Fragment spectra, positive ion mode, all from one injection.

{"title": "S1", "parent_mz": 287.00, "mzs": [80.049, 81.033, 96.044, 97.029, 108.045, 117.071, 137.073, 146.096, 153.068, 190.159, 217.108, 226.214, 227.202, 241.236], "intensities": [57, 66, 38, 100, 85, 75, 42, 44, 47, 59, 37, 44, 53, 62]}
Low-mass fragments fit 80.049 C5H6N+. Formula: undetermined. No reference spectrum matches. Observed at 4.4 min. Collision energy 15.

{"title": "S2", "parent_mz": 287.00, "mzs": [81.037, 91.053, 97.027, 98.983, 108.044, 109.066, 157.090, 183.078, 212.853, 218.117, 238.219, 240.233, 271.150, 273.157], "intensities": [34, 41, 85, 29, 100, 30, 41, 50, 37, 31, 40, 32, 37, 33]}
Formula: undetermined. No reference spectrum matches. Observed at 4.5 min. Collision energy 15.

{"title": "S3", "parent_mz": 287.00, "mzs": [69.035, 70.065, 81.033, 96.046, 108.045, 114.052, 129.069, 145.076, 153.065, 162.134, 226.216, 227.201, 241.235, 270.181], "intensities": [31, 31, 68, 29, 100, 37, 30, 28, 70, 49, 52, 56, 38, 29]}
Low-mass fragments fit 70.065 C4H8N+. Commonly read as 70.065 (proline immonium), though other structures fit. Formula: undetermined. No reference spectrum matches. Observed at 4.3 min. Collision energy 15.

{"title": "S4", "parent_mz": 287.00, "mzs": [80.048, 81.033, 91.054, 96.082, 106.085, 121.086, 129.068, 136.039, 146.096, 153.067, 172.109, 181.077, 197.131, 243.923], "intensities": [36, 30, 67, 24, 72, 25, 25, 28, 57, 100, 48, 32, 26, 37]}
Formula: undetermined. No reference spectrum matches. Observed at 5.2 min. Collision energy 15.

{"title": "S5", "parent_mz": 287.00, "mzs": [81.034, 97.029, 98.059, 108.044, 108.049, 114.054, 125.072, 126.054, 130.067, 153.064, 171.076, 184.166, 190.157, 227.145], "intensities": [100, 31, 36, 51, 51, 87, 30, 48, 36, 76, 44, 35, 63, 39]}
Low-mass fragments fit 81.034 C5H5O+. Formula: undetermined. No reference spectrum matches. Observed at 4.2 min. Collision energy 15.

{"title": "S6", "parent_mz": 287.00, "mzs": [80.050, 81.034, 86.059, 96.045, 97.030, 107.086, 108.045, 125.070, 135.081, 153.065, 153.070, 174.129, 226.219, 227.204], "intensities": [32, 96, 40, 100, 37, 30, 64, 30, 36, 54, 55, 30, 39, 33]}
Low-mass fragments fit 86.059 C4H8NO+, 81.034 C5H5O+, 80.050 C5H6N+. Formula: undetermined. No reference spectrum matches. Observed at 4.3 min. Collision energy 15.

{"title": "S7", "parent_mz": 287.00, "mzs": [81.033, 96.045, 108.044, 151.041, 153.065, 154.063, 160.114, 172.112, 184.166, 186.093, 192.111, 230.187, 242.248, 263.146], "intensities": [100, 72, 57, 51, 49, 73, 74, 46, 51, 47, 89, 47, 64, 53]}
Formula: undetermined. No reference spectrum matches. Observed at 4.9 min. Collision energy 15.

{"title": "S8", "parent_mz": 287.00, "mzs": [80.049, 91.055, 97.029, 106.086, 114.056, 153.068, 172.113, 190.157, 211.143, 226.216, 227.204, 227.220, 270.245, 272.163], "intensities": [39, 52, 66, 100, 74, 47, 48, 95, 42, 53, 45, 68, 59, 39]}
Low-mass fragments fit 80.049 C5H6N+. Formula: undetermined. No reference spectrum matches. Observed at 4.7 min. Collision energy 15.

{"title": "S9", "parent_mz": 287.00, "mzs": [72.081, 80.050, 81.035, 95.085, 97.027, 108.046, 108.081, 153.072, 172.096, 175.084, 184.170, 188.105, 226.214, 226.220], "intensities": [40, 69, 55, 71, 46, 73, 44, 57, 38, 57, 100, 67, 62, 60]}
Low-mass fragments fit 72.081 C4H10N+. Formula: undetermined. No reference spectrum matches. Observed at 4.9 min. Collision energy 15.

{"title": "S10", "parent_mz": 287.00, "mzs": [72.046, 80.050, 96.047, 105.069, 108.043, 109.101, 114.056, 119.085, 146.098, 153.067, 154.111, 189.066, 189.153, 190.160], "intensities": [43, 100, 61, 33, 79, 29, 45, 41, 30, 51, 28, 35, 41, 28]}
Low-mass fragments fit 80.050 C5H6N+. Formula: undetermined. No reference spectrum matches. Observed at 4.5 min. Collision energy 15.

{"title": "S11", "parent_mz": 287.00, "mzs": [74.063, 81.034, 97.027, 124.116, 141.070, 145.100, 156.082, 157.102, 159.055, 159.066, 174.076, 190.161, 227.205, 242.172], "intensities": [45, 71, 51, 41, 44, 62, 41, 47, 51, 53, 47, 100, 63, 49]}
Low-mass fragments fit 81.034 C5H5O+. Formula: undetermined. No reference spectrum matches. Observed at 5.3 min. Collision energy 15.

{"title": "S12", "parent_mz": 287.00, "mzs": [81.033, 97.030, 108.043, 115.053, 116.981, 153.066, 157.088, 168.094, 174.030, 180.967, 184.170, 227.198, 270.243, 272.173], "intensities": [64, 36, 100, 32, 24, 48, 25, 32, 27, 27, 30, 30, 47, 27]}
Formula: undetermined. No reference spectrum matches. Observed at 4.6 min. Collision energy 15.

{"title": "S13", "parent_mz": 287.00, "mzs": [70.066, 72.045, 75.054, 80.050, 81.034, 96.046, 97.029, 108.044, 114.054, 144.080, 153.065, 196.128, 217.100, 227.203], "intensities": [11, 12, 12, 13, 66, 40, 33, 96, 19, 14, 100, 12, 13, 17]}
Low-mass fragments fit 81.034 C5H5O+, 80.050 C5H6N+, 75.054 C2H7N2O+, 72.045 C3H6NO+, 70.066 C4H8N+. Formula: undetermined. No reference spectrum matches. Observed at 4.2 min. Collision energy 15.

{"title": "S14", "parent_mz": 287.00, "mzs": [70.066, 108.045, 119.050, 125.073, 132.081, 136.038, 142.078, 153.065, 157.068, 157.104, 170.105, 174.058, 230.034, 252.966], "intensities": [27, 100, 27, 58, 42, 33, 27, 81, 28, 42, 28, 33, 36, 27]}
Low-mass fragments fit 70.066 C4H8N+. Commonly read as 70.066 (proline immonium), though other structures fit. Formula: undetermined. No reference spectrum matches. Observed at 4.4 min. Collision energy 15.

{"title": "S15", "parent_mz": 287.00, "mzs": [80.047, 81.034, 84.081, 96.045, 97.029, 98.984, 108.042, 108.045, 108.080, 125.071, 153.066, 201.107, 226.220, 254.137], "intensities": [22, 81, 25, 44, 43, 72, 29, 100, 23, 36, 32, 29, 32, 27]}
Low-mass fragments fit 84.081 C5H10N+, 81.034 C5H5O+. Commonly read as 84.081 (lysine or pipecolate immonium), though other structures fit. Formula: undetermined. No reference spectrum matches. Observed at 4.5 min. Collision energy 15.

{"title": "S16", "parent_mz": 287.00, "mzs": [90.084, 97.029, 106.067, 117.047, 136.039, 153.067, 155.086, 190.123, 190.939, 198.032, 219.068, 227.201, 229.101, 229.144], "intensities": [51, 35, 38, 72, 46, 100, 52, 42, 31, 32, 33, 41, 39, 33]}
Formula: undetermined. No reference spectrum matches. Observed at 4.8 min. Collision energy 15.

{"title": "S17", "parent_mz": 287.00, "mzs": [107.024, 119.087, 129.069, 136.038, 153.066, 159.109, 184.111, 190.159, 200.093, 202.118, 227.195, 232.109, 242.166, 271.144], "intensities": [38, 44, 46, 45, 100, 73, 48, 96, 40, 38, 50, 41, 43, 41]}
Formula: undetermined. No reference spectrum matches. Observed at 5.2 min. Collision energy 15.

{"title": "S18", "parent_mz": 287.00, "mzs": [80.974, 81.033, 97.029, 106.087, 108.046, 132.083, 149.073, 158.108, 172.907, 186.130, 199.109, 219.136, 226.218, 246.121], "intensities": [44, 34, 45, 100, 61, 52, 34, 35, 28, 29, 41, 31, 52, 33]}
Formula: undetermined. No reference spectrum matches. Observed at 5.2 min. Collision energy 15.

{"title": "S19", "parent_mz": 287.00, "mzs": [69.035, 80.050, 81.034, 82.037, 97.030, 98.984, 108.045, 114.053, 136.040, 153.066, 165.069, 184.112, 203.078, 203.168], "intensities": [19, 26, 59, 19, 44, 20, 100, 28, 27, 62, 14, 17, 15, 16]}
Low-mass fragments fit 81.034 C5H5O+, 80.050 C5H6N+. Formula: undetermined. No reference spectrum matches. Observed at 4.2 min. Collision energy 15.

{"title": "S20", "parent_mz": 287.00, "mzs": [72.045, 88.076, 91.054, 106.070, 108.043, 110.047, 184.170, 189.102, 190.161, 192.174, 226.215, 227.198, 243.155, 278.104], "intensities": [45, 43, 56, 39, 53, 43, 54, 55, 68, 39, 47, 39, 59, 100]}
Low-mass fragments fit 72.045 C3H6NO+. Formula: undetermined. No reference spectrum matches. Observed at 5.4 min. Collision energy 15.

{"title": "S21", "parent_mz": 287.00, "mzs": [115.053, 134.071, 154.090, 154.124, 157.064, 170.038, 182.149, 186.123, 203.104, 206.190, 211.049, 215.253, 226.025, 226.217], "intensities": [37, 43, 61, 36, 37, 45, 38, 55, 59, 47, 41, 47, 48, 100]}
Formula: undetermined. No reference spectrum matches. Observed at 5.5 min. Collision energy 15.

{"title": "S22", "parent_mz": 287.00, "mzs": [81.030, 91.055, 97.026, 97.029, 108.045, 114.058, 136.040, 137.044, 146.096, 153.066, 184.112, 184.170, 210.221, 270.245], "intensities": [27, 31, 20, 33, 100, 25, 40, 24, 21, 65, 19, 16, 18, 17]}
Formula: undetermined. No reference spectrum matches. Observed at 4.3 min. Collision energy 15.

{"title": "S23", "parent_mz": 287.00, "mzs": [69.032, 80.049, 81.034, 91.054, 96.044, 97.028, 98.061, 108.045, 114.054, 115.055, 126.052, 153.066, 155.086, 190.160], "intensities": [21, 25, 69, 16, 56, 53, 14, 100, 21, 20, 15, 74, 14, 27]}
Low-mass fragments fit 81.034 C5H5O+, 80.049 C5H6N+. Formula: undetermined. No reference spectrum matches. Observed at 4.1 min. Collision energy 15.

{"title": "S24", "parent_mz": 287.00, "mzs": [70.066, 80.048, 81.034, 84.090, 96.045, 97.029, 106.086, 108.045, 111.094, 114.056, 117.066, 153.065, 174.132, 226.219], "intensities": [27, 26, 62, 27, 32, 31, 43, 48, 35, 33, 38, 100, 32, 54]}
Low-mass fragments fit 81.034 C5H5O+, 70.066 C4H8N+. Commonly read as 70.066 (proline immonium), though other structures fit. Formula: undetermined. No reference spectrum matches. Observed at 4.4 min. Collision energy 15.

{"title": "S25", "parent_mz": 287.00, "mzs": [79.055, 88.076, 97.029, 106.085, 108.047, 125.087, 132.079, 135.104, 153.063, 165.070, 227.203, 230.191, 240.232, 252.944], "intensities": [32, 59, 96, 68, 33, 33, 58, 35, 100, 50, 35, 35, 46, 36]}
Low-mass fragments fit 79.055 C6H7+. Formula: undetermined. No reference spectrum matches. Observed at 4.7 min. Collision energy 15.

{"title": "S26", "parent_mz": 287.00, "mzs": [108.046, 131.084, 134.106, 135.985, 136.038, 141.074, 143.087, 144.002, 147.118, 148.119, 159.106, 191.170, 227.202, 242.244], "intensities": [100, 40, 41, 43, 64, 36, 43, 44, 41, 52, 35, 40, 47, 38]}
Formula: undetermined. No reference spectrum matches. Observed at 4.6 min. Collision energy 15.

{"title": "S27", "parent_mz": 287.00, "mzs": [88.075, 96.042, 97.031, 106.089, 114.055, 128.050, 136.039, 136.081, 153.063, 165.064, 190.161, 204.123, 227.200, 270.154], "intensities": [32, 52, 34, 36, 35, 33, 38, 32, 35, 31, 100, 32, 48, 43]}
Formula: undetermined. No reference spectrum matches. Observed at 4.9 min. Collision energy 15.

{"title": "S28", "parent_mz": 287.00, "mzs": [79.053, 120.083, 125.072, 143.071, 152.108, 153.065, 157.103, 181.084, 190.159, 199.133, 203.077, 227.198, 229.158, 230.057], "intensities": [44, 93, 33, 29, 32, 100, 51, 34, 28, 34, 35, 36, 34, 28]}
Formula: undetermined. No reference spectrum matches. Observed at 5.0 min. Collision energy 15.

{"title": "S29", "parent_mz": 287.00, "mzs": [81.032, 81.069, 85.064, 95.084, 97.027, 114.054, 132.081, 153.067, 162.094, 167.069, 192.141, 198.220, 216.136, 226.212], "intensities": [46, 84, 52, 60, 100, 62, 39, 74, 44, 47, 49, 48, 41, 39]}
Low-mass fragments fit 81.069 C6H9+. Formula: undetermined. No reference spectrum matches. Observed at 5.1 min. Collision energy 15.

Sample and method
Instrument: Waters SYNAPT G2-S
